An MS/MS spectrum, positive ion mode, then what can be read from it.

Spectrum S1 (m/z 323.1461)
- ++++ > 70 %: 323.146 [C15H22F3O4+ precursor]
- ++ 10–30 %: 251.126
- + ≤ 10 %: 95.086 [C7H11+],128.953,305.246,287.237,101.060 [C5H9O2+],121.101,217.859,87.044 [C4H7O2+],97.101 [C7H13+],71.086 [C5H11+],71.049 [C4H7O+]
Identity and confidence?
Ion formula probably C15H22F3O4+. A better scan would help confirm this. RT = 284 s.
Ranked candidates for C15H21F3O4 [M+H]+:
C=C(C)C(=O)OCC1CCC(COC(=O)CC(F)(F)F)CC1 0.29
not listed 0.71

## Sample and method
Acquired on: Q Exactive
Method: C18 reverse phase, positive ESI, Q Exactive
Run type: blank
Keywords: SEED, untargeted metabolomics, fecal
